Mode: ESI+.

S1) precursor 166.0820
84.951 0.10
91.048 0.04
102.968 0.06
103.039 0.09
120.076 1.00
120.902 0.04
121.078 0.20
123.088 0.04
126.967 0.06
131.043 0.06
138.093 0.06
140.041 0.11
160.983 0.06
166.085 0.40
Precursor loses CH2O2 to 120.076. Candidate ion formulas, none certain: C4H12N3O4+ (score 0.26, explains 31%). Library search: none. RT = 267 s

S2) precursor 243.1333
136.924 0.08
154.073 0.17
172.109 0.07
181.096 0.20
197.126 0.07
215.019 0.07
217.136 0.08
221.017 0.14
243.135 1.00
Tentative composition C11H19N2O4+. RT = 267 s

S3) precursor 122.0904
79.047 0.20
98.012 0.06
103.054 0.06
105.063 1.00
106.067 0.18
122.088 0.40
Precursor loses NH3 to 105.063. No formula scored well. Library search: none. RT = 307 s

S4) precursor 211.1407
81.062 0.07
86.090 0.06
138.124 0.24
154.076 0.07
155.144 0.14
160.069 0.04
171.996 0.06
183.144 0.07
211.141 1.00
Precursor loses CO to 183.144. No formula scored well. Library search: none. RT = 337 s

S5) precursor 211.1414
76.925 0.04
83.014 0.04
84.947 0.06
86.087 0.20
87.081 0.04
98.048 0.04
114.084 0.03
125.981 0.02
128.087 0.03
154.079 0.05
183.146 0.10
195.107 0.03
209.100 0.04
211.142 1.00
Precursor loses CO to 183.146. Low-mass fragments fit 87.081 C5H11O+. No formula scored well. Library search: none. RT = 341 s

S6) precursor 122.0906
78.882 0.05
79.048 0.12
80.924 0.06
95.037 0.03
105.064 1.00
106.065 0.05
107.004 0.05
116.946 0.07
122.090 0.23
Precursor loses NH3 to 105.064. Low-mass fragments fit 105.064 C3H9N2O2+. No formula scored well. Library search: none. RT = 349 s

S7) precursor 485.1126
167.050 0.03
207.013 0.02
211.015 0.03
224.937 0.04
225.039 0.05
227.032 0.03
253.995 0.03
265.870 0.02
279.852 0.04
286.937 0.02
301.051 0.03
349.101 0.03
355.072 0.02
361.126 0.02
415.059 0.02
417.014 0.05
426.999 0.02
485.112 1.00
Tentative composition C23H21F3N2NaO3S+. Another ion of the same compound would help confirm this. Estimated probability 0.78. RT = 357 s.
Peak formulas, by exact mass: 207.013 C8H3F3N2Na+ | 225.039 C8H11F2O3S+ | 485.112 C23H21F3N2NaO3S+ (precursor)

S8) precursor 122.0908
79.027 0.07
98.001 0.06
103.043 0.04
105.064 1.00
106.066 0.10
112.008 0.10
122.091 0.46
Precursor loses NH3 to 105.064. Low-mass fragments fit 105.064 C3H9N2O2+. No formula scored well. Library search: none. RT = 379 s

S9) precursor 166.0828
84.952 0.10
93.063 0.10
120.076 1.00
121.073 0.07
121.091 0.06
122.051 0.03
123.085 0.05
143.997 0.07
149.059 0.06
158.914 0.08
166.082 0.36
Candidate ion formulas, none certain: C4H12N3O4+ (score 0.63, explains 38%). Top candidate: [M+H]+ of C4H11N3O4. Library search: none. RT = 388 s

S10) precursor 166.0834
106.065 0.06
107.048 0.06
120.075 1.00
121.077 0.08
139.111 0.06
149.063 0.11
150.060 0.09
Candidate ion formulas, none certain: C4H12N3O4+ (score 0.17, explains 38%). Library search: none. RT = 461 s

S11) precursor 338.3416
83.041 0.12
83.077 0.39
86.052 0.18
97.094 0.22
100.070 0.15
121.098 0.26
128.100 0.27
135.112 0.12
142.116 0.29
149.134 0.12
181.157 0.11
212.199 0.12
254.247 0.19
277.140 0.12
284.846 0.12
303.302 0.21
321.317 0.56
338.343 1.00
Tentative composition C22H44NO+. Much of the strong signal is not assigned to this ion. RT = 465 s

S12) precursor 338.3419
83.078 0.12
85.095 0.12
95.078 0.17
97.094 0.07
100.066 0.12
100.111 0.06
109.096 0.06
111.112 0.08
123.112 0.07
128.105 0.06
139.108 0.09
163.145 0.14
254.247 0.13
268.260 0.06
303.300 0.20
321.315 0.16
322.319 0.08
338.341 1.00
The ion is C22H44NO+. RT = 467 s

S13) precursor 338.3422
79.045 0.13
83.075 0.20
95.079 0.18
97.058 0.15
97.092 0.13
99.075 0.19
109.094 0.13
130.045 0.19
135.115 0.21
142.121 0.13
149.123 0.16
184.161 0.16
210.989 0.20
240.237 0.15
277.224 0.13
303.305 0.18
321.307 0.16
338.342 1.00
Tentative composition C22H44NO+. Much of the strong signal is not assigned to this ion. RT = 468 s

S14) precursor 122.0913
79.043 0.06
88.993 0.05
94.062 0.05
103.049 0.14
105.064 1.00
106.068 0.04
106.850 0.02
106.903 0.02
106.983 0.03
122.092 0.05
Tentative composition C3H12N3O2+. A better scan would help confirm this. RT = 478 s

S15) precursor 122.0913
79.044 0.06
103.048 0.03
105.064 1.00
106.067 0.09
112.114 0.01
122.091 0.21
Tentative composition C3H12N3O2+. A better scan would help confirm this. RT = 482 s

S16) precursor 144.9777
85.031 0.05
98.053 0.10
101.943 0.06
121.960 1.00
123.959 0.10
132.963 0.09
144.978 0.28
Reads as inorganic or metal-containing ion. A better scan would help confirm this. Estimated probability 0.75. RT = 494 s

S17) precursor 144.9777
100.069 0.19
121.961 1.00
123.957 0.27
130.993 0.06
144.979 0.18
Reads as inorganic or metal-containing ion. Estimated probability 0.80. RT = 495 s

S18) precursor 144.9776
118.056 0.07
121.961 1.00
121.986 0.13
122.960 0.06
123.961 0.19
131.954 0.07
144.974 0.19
Reads as inorganic or metal-containing ion. A better scan would help confirm this. Estimated probability 0.74. RT = 496 s

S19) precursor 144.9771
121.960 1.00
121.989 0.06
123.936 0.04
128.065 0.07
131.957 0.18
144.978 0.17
Reads as inorganic or metal-containing ion. A better scan would help confirm this. Estimated probability 0.72. RT = 497 s

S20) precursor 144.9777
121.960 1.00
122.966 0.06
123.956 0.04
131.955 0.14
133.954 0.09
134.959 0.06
Reads as inorganic or metal-containing ion. A better scan would help confirm this. Estimated probability 0.59. RT = 503 s

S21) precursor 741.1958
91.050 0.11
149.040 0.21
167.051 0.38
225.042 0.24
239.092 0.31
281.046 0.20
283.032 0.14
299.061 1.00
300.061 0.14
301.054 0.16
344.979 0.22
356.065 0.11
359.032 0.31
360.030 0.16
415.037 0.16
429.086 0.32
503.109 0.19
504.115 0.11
Reads as siloxane background ion. A better scan would help confirm this. Estimated probability 0.93. RT = 505 s

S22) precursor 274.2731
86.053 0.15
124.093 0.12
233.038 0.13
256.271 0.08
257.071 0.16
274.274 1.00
Tentative composition C16H36NO2+. RT = 529 s

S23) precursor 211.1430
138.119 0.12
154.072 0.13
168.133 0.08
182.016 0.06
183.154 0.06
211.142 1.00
Tentative composition C11H19N2O2+. RT = 532 s

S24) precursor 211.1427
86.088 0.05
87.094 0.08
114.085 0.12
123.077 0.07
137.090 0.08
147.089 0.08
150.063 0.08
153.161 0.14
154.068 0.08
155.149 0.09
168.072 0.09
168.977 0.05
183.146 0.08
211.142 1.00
Tentative composition C11H19N2O2+. A better scan would help confirm this. RT = 534 s

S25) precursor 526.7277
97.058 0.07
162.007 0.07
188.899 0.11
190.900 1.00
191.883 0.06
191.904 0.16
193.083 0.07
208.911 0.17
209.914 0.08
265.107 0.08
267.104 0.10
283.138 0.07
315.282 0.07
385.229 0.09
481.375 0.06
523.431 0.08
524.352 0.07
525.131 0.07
Reads as inorganic or metal-containing ion. A better scan would help confirm this. Estimated probability 0.74. RT = 549 s

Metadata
Source given for the study: Homo sapiens
MS platform: maXis
Preparation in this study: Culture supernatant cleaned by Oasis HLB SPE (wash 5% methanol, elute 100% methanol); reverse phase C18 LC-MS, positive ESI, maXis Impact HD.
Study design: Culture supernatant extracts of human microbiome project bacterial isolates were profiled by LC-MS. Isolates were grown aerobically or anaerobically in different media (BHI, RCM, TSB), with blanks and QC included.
Strain: Lactobacillus jensenii JV-V16
Method: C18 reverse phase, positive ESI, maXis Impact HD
Setting: aerobic
Material: culture supernatant
Medium: tryptic soy broth
Extract: SPE, 100% methanol elution
Title: HMP cultures full set
